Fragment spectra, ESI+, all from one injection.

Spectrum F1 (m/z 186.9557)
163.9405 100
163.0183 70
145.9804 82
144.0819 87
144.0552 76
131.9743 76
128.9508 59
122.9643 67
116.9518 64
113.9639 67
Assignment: Reads as inorganic or metal-containing ion. Confidence 0.80. Observed at 12.4 min.

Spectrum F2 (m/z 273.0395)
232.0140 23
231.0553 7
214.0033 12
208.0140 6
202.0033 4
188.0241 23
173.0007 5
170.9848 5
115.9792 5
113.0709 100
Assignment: Reads as iron adduct ion (FeC8H15N3O4+). Confidence 0.88. Observed at 12.5 min.

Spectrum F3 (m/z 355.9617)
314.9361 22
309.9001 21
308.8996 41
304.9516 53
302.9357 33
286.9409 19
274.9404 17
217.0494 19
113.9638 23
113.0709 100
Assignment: Reads as inorganic or metal-containing ion. Confidence 0.80. Observed at 12.3 min.

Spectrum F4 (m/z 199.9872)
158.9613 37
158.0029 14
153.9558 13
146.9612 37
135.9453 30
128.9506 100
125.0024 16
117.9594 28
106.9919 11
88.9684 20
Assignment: Reads as inorganic or metal-containing ion. Confidence 0.80. Observed at 12.3 min.

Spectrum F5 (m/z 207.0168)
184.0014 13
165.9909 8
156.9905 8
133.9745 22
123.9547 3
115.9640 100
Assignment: Reads as inorganic or metal-containing ion. Confidence 0.80. Observed at 12.1 min.

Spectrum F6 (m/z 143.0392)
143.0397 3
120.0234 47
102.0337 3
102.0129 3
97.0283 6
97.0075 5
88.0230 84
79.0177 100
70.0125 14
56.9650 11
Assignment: No confident formula. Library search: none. Observed at 12.5 min.

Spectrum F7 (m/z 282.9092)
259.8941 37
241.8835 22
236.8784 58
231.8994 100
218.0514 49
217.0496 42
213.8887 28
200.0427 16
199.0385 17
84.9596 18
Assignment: Reads as inorganic or metal-containing ion. Confidence 0.80. Observed at 12.3 min.

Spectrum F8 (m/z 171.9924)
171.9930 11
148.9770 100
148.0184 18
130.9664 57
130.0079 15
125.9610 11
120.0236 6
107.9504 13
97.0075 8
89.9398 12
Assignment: Reads as iron adduct ion (FeC4H8N2O2+). Confidence 0.96. Observed at 12.4 min.

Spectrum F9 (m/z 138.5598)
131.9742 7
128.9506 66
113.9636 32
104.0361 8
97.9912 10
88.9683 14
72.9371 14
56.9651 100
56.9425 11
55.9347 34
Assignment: Reads as inorganic or metal-containing ion. Confidence 0.80. Observed at 12.4 min.

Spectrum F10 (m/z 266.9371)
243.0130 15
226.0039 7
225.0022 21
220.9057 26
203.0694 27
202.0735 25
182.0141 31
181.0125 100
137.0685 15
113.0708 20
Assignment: Reads as inorganic or metal-containing ion. This scan alone may not settle the call. Confidence 0.78. Observed at 12.1 min.

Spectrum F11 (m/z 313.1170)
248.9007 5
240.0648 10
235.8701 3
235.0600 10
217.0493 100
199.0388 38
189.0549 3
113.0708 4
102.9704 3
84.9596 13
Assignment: Tentative formulas, best first: C17H17N2O4+, score 0.85. The first would be C17H16N2O4 as [M+H]+. If C17H17N2O4+: fragment formulas: 240.0648 C14H10NO3+, 217.0493 C12H9O4+, 199.0388 C12H7O3+. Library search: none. Observed at 12.4 min.

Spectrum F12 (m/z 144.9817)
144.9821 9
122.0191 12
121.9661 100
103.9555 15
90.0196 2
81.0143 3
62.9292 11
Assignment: Reads as inorganic or metal-containing ion. Confidence 0.80. Observed at 12.3 min.

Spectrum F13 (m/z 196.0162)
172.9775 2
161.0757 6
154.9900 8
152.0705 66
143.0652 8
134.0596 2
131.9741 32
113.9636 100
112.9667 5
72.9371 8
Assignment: Reads as iron adduct ion (FeC6H10N3O+). Confidence 0.86. Observed at 12.2 min.

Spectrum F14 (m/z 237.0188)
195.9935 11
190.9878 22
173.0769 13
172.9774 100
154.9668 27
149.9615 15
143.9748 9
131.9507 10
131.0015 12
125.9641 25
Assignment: Reads as inorganic or metal-containing ion. Confidence 0.80. Observed at 12.2 min.

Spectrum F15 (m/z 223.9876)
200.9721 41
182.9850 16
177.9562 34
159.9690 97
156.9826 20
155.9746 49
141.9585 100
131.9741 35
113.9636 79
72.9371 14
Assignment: Reads as inorganic or metal-containing ion. Confidence 0.80. Observed at 12.4 min.

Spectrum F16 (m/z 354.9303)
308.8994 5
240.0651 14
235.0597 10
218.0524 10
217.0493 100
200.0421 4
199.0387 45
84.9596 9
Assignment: Reads as inorganic or metal-containing ion. This scan alone may not settle the call. Confidence 0.78. Observed at 12.1 min.

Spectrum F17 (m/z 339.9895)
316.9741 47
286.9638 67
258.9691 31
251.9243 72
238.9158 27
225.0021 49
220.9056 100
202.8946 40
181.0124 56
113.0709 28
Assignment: Reads as inorganic or metal-containing ion. Confidence 0.80. Observed at 12.2 min.

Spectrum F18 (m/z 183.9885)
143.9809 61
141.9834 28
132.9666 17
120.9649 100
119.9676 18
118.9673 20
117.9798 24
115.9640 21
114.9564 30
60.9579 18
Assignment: Reads as inorganic or metal-containing ion. Confidence 0.80. Observed at 12.3 min.

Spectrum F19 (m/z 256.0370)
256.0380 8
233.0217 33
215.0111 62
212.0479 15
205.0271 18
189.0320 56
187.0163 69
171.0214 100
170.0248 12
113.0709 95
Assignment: Precursor loses CO2 to 212.0479. By mass alone: 113.0709 C5H9N2O+. No confident formula. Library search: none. Observed at 12.2 min.

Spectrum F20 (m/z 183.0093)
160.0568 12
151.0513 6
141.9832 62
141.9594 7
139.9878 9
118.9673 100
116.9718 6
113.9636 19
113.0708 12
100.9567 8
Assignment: Reads as inorganic or metal-containing ion. Confidence 0.80. Observed at 12.2 min.

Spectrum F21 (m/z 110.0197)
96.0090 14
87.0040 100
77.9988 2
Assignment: Reads as magnesium adduct ion (MgC2H4N3O+). Confidence 0.92. Observed at 12.2 min.

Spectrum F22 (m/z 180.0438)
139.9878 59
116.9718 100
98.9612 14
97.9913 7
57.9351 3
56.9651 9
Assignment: Reads as inorganic or metal-containing ion. Confidence 0.80. Observed at 12.1 min.

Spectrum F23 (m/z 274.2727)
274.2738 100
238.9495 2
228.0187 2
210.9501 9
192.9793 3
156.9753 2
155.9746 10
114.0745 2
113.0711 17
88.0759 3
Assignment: Composition C16H36NO2+; not identified further. Observed at 12.3 min.

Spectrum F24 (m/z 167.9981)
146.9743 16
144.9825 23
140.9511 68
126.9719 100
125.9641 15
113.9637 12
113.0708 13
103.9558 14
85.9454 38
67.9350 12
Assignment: Reads as inorganic or metal-containing ion. Confidence 0.80. Observed at 12.3 min.

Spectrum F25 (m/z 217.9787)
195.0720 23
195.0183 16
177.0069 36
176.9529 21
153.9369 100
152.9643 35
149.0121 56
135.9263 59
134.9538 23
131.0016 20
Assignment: Reads as inorganic or metal-containing ion. This scan alone may not settle the call. Confidence 0.78. Observed at 12.2 min.

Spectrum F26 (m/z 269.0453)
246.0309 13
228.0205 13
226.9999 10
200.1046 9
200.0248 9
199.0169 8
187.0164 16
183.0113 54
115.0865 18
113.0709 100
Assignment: Precursor loses C3H6 to 226.9999. By mass alone: 115.0865 C5H11N2O+, 113.0709 C5H9N2O+. No confident formula. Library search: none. Observed at 12.1 min.

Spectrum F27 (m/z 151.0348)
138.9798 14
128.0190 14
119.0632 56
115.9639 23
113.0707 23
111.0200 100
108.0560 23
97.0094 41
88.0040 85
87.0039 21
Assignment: No confident formula. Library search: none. Observed at 12.1 min.

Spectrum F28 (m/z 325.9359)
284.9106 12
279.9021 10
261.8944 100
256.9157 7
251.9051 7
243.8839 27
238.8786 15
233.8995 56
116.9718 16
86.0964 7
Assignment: Reads as inorganic or metal-containing ion. Confidence 0.80. Observed at 12.1 min.

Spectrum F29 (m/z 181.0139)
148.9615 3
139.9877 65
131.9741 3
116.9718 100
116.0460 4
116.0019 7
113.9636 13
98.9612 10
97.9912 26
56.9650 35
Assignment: Reads as inorganic or metal-containing ion. Confidence 0.80. Observed at 12.3 min.

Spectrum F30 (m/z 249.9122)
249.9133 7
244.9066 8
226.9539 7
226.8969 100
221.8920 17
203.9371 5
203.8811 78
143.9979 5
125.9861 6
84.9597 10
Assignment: Reads as inorganic or metal-containing ion. Confidence 0.80. Observed at 12.3 min.

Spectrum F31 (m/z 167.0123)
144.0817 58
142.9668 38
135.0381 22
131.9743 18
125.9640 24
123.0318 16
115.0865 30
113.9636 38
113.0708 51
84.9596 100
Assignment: Reads as inorganic or metal-containing ion. This scan alone may not settle the call. Confidence 0.78. Observed at 12.2 min.

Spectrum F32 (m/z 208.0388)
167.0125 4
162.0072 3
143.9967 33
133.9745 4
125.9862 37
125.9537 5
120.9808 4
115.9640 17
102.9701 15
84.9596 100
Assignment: Reads as calcium adduct ion (CaC7H10N3O2+). Confidence 0.80. Observed at 12.4 min.

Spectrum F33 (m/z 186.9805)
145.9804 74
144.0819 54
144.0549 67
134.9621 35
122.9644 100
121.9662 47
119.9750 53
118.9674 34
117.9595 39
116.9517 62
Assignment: Reads as inorganic or metal-containing ion. Confidence 0.80. Observed at 12.2 min.

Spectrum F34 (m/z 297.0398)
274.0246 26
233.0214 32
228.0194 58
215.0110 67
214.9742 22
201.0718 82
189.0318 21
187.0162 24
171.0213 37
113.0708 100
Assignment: By mass alone: 113.0708 C5H9N2O+. No confident formula. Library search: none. Observed at 12.2 min.

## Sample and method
Organism: Varecia variegata
MS platform: Q Exactive
Preparation in this study: Feces (10% w/v in anaerobic PBS-glycerol) extracted overnight in 50% methanol; foods given in vitro pepsin/pancreatin digestion. Acquity UPLC I-Class coupled to Q Exactive Orbitrap, DDA.
Sample: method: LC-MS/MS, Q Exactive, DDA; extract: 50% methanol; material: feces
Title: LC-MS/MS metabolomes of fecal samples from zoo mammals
